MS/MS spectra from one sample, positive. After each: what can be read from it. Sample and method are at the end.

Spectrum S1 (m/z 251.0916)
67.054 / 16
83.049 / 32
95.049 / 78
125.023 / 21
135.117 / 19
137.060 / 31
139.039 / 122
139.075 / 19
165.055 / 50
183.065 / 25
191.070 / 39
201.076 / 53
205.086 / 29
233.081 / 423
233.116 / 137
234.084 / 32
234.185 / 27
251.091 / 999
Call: Tentatively Citrinin, CC1=C2C(=COC(C)C2C)C(=O)C(C(=O)O)=C1O or a related isomer (C13H14O5, [M+H]+). Retention time: 4.2 min.
Assigned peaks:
- 251.091 C13H15O5+ (precursor)
- 233.081 C13H13O4+
- 205.086 C12H13O3+
- 201.076 C9H13O5+
- 191.070 C11H11O3+
- 183.065 C9H11O4+
- 165.055 C9H9O3+
- 139.075 C8H11O2+
- 139.039 C7H7O3+
- 137.060 C8H9O2+
- 135.117 C10H15+
- 125.023 C6H5O3+
- 95.049 C6H7O+
- 83.049 C5H7O+
Chance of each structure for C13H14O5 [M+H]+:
- Citrinin, CC1=C2C(=COC(C)C2C)C(=O)C(C(=O)O)=C1O: 0.16
- not listed: 0.84

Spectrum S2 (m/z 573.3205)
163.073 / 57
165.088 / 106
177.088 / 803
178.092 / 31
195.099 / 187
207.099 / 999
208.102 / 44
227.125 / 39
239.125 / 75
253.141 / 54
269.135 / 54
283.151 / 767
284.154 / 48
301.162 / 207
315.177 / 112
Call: Tentative composition C36H45O6+. This ion alone may not settle the call. Some main peaks are unassigned, so the spectrum may be mixed. Retention time: 4.2 min.

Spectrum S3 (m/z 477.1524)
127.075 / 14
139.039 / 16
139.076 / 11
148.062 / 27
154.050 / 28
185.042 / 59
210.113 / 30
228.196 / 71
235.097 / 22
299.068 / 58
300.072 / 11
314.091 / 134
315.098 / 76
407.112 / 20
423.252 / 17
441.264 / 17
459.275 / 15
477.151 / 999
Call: C25H26NaO8+; most likely C25H26O8 as [M+Na]+. No structure assigned. Retention time: 4.1 min.
Assigned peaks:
- 477.151 C25H26NaO8+ (precursor)
- 315.098 C19H16NaO3+
- 314.091 C19H15NaO3+•
- 299.068 C18H12NaO3+
- 235.097 C13H15O4+
- 185.042 C6H10NaO5+
- 139.076 C8H11O2+
- 139.039 C7H7O3+
- 127.075 C7H11O2+
Chance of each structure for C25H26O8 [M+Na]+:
- COc1cc(-c2ccccc2)c(OC2OC(CO)C(O)C(O)C2O)c(O)c1-c1ccccc1: 0.14
- Methyl-terfestatin A, COc1c(OC2OC(CO)C(O)C(O)C2O)c(-c2ccccc2)cc(O)c1-c1ccccc1: 0.11
- COc1cc(-c2ccccc2)c(O)c(OC2OC(CO)C(O)C(O)C2O)c1-c1ccccc1: 0.09
- Cc1ccc(-c2c(O)cc(-c3ccccc3)c(OC3OC(CO)C(O)C(O)C3O)c2O)cc1: 0.08
- not listed: 0.58

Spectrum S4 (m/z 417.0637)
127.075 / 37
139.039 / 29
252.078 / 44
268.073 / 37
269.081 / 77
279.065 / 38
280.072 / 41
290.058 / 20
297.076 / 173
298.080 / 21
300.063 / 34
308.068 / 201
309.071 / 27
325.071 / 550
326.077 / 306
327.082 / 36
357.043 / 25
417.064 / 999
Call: Likely metal adduct ion. Retention time: 4.1 min.

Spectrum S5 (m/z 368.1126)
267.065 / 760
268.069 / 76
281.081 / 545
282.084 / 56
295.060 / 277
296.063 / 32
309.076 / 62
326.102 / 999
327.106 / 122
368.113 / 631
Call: C20H18NO6+; most likely C20H17NO6 as [M+H]+. No structure assigned. Retention time: 4.3 min.
Assigned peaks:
- 368.113 C20H18NO6+ (precursor)
- 326.102 C18H16NO5+
- 309.076 C18H13O5+
- 295.060 C17H11O5+
- 281.081 C17H13O4+
- 267.065 C16H11O4+
Chance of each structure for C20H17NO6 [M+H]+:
- C#CNC(C)=C1C(=O)C=C2Oc3c(C(C)=O)c(O)c(C)c(O)c3C2(C)C1=O (in silico): 0.08
- COc1ccc2occ(C3CC(=O)Oc4cc(C)n(C)c(=O)c43)c(=O)c2c1: 0.04
- not listed: 0.88

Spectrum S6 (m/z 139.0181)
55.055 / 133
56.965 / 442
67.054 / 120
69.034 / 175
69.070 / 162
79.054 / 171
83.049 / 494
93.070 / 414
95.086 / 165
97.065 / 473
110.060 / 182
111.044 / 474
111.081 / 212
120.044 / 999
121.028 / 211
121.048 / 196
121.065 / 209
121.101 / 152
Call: Likely calcium adduct ion: CaC4H7N2O+. A better scan would help confirm this. Retention time: 4.2 min.

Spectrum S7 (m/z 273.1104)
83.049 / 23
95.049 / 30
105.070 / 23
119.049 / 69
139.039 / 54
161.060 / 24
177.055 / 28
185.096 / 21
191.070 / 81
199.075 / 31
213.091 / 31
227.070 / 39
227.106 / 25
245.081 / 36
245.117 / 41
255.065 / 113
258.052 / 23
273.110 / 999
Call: Precursor loses CH2O2 to 227.106. By mass alone: 139.039 C7H7O3+, 105.070 C8H9+, 95.049 C6H7O+, 83.049 C5H7O+. Retention time: 4.2 min.

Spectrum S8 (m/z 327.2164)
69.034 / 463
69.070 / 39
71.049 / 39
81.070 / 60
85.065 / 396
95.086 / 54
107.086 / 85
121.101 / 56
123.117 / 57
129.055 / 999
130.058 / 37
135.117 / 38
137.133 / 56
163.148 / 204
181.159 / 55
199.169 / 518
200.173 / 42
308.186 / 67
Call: Tentative composition C18H31O5+. Retention time: 4.2 min.
Assigned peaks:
- 199.169 C12H23O2+
- 181.159 C12H21O+
- 163.148 C12H19+
- 137.133 C10H17+
- 129.055 C6H9O3+
- 123.117 C9H15+
- 121.101 C9H13+
- 107.086 C8H11+
- 95.086 C7H11+
- 85.065 C5H9O+
- 81.070 C6H9+
- 69.034 C4H5O+

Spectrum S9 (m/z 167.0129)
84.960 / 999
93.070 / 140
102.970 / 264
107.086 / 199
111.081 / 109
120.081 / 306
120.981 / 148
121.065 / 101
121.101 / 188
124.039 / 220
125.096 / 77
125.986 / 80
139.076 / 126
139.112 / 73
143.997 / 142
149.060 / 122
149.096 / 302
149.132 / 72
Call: Likely calcium adduct ion: CaC5H7N2O2+. A better scan would help confirm this. Retention time: 4.3 min.

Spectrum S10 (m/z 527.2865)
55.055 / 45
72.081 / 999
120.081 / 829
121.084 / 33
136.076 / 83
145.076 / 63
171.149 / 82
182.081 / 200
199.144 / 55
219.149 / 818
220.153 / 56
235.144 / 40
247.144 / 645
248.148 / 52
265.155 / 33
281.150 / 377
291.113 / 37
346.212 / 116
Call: Tentatively Bilaid B, CC(C)C(NC(=O)C(N)Cc1ccccc1)C(=O)NC(C(=O)NC(Cc1ccc(O)cc1)C(=O)O)C(C)C or a related isomer (C28H38N4O6, [M+H]+). Class: Carboxylic acids and derivatives. Retention time: 4.1 min.
Assigned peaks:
- 346.212 C19H28N3O3+
- 281.150 C14H21N2O4+
- 247.144 C14H19N2O2+
- 235.144 C13H19N2O2+
- 219.149 C13H19N2O+
- 199.144 C10H19N2O2+
- 182.081 C9H12NO3+
- 171.149 C9H19N2O+
- 145.076 C9H9N2+
- 136.076 C8H10NO+
- 120.081 C8H10N+
- 72.081 C4H10N+
- 55.055 C4H7+
Chance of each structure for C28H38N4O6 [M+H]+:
- Bilaid B, CC(C)C(NC(=O)C(N)Cc1ccccc1)C(=O)NC(C(=O)NC(Cc1ccc(O)cc1)C(=O)O)C(C)C: 0.64
- not listed: 0.36

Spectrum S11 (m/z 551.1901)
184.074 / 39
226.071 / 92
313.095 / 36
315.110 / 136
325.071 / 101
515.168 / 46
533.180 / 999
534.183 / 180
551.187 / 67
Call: Tentative composition C30H24N8NaO2+. A better scan would help confirm this. Retention time: 4.2 min.
Assigned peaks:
- 551.187 C30H24N8NaO2+ (precursor)
- 533.180 C30H22N8NaO+
Chance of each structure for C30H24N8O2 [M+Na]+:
- Omilancor, O=C(c1cccc(-c2nc3ccccc3[nH]2)n1)N1CCN(C(=O)c2cccc(-c3nc4ccccc4[nH]3)n2)CC1: 0.25
- not listed: 0.75

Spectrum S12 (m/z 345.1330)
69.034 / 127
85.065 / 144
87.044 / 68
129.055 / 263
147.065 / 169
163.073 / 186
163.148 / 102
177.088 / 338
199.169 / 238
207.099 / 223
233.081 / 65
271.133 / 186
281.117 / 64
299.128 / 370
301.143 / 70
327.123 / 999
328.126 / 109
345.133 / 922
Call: C19H21O6+; most likely C19H20O6 as [M+H]+. No structure assigned. Retention time: 4.2 min.
Assigned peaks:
- 345.133 C19H21O6+ (precursor)
- 327.123 C19H19O5+
- 301.143 C18H21O4+
- 299.128 C18H19O4+
- 281.117 C18H17O3+
- 271.133 C17H19O3+
- 233.081 C13H13O4+
- 147.065 C6H11O4+
- 129.055 C6H9O3+
- 87.044 C4H7O2+
- 85.065 C5H9O+
- 69.034 C4H5O+
Chance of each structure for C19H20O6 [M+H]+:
- Teucrin A, CC1C(O)C2OC(=O)C3=C2C(CCC3)C12CC(c1ccoc1)OC2=O: 0.08
- Diosbulbin-d, CC12CC(c3ccoc3)OC(=O)C1CC(=O)C1C3CC(CC12)OC3=O: 0.03
- not listed: 0.89

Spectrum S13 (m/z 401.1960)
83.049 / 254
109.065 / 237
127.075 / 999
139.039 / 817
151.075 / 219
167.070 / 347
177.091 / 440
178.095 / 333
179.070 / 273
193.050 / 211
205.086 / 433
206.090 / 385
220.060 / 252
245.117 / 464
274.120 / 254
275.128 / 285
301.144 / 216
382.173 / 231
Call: C23H29O6+; most likely C23H28O6 as [M+H]+. No structure assigned. Retention time: 4.3 min.
Assigned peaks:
- 301.144 C18H21O4+
- 275.128 C16H19O4+
- 274.120 C16H18O4+•
- 245.117 C15H17O3+
- 205.086 C12H13O3+
- 193.050 C10H9O4+
- 179.070 C10H11O3+
- 177.091 C11H13O2+
- 167.070 C9H11O3+
- 151.075 C9H11O2+
- 139.039 C7H7O3+
- 127.075 C7H11O2+
- 109.065 C7H9O+
- 83.049 C5H7O+

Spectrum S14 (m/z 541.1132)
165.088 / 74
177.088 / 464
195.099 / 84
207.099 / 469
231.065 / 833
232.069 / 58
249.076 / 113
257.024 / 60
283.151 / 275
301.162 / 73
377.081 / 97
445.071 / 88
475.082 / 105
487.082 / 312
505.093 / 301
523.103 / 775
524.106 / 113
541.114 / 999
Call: Precursor loses H2O to 523.103, 2 H2O to 505.093, 3 H2O to 487.082. Retention time: 4.2 min.

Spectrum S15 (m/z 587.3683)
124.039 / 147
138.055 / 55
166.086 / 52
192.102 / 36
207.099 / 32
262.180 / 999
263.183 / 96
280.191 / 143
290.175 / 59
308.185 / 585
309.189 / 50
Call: By mass alone: 138.055 C7H8NO2+, 124.039 C6H6NO2+. Retention time: 4.0 min.

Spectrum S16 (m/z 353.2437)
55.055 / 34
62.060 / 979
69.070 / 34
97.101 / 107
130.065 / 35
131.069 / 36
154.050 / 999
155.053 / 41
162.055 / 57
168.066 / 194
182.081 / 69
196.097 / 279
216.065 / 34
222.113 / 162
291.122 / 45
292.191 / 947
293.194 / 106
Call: Tentative composition C19H33N2O4+. A better scan would help confirm this. Retention time: 4.2 min.
Assigned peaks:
- 292.191 C17H26NO3+
- 222.113 C12H16NO3+
- 196.097 C10H14NO3+
- 182.081 C9H12NO3+
- 168.066 C8H10NO3+
- 162.055 C9H8NO2+
- 154.050 C7H8NO3+
- 97.101 C7H13+
- 62.060 C2H8NO+

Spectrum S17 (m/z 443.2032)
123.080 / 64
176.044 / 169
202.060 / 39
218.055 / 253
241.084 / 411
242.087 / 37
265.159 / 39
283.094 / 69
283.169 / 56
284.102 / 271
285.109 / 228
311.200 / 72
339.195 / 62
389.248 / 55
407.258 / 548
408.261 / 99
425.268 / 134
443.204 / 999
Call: By mass alone: 123.080 C8H11O+. Retention time: 4.3 min.

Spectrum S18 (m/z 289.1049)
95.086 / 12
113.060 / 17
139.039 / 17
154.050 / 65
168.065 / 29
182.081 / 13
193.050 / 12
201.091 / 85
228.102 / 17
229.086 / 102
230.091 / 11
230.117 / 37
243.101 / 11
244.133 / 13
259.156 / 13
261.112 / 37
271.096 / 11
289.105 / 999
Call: Tentative composition C14H18NaO5+. Retention time: 4.3 min.

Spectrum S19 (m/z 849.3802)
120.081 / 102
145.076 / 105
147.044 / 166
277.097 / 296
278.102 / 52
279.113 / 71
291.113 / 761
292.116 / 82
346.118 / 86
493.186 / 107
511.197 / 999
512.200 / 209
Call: By mass alone: 145.076 C9H9N2+, 120.081 C8H10N+. Retention time: 4.2 min.

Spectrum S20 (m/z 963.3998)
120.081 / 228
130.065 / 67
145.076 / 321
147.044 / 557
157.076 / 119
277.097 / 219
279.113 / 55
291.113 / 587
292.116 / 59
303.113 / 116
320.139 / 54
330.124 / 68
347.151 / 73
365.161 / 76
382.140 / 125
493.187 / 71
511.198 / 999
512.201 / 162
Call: By mass alone: 157.076 C10H9N2+, 145.076 C9H9N2+, 130.065 C9H8N+, 120.081 C8H10N+. Commonly read as 120.081 (phenylalanine immonium), though other structures fit. Retention time: 4.1 min.

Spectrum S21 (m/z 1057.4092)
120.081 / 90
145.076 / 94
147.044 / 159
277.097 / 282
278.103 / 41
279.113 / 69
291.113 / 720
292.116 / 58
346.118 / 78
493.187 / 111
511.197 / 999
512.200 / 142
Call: Tentative composition C58H57N8O12+. This ion alone may not settle the call. Retention time: 4.2 min.
Assigned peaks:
- 346.118 C20H16N3O3+
- 291.113 C18H15N2O2+
- 279.113 C17H15N2O2+
- 277.097 C17H13N2O2+
- 147.044 C9H7O2+
- 145.076 C9H9N2+
- 120.081 C8H10N+

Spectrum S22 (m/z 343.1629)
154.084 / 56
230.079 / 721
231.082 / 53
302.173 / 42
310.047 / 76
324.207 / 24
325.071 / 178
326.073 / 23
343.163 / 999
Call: C17H24N2NaO4+; most likely C17H24N2O4 as [M+Na]+. No structure assigned. Retention time: 4.3 min.
Assigned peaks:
- 343.163 C17H24N2NaO4+ (precursor)
- 230.079 C11H13NNaO3+
- 154.084 C6H13NNaO2+

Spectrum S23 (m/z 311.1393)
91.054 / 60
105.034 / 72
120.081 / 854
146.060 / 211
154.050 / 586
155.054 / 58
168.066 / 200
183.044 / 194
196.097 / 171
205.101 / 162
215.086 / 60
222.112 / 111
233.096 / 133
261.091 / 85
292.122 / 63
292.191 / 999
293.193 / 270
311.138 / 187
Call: C18H19N2O3+; most likely C18H18N2O3 as [M+H]+. No structure assigned. Class: Carboxylic acids and derivatives. A better scan would help confirm this. Retention time: 4.1 min.
Assigned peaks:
- 311.138 C18H19N2O3+ (precursor)
- 233.096 C17H13O+
- 222.112 C12H16NO3+
- 215.086 C17H11+
- 205.101 C16H13+
- 196.097 C10H14NO3+
- 183.044 C12H7O2+
- 168.066 C8H10NO3+
- 154.050 C7H8NO3+
- 146.060 C9H8NO+
- 120.081 C8H10N+
- 105.034 C7H5O+
- 91.054 C7H7+

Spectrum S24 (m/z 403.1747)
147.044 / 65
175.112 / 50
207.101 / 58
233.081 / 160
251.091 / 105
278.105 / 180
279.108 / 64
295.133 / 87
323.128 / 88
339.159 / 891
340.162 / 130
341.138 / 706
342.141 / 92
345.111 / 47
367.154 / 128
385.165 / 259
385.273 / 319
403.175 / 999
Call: C22H27O7+; most likely C22H26O7 as [M+H]+. No structure assigned. Retention time: 4.2 min.
Assigned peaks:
- 403.175 C22H27O7+ (precursor)
- 385.165 C22H25O6+
- 367.154 C22H23O5+
- 341.138 C20H21O5+
- 339.159 C21H23O4+
- 323.128 C20H19O4+
- 295.133 C19H19O3+
- 251.091 C13H15O5+
- 233.081 C13H13O4+
- 207.101 C12H15O3+
- 175.112 C12H15O+
- 147.044 C9H7O2+

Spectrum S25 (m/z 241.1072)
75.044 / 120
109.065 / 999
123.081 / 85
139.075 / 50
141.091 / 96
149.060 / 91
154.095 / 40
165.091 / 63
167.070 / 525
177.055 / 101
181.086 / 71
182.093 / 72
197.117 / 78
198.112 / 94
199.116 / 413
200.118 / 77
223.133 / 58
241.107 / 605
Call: Tentative composition C12H17O5+. Retention time: 4.1 min.
Assigned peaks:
- 241.107 C12H17O5+ (precursor)
- 197.117 C11H17O3+
- 181.086 C10H13O3+
- 177.055 C10H9O3+
- 167.070 C9H11O3+
- 165.091 C10H13O2+
- 149.060 C9H9O2+
- 141.091 C8H13O2+
- 139.075 C8H11O2+
- 123.081 C8H11O+
- 109.065 C7H9O+
- 75.044 C3H7O2+
Chance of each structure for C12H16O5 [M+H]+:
- Fusarilactone A, COc1cc(=O)oc2c1COC(C)(OC)C2C: 0.14
- CCOC(=O)C1(O)COC2=C1C(=O)CCCC2: 0.11
- CCOC(=O)C1CC(=O)C2CCCC1C(=O)O2: 0.09
- not listed: 0.66

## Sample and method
Study organism: Alternaria
Mass spectrometer: Q Exactive
Study design: Nearly 200 Alternaria isolates from a citizen-science soil collection were cultured in duplicate on Cheerios solid medium and extracted with ethyl acetate. LC-MS/MS profiling was used to assess chemical feature and scaffold diversity across ITS-based clades.
This injection: time: 3 weeks; extract: ethyl acetate; material: fungal culture extract; method: C18 reverse phase, positive ESI, Q Exactive
Title: Chemical and Genetic Fungal Diversity
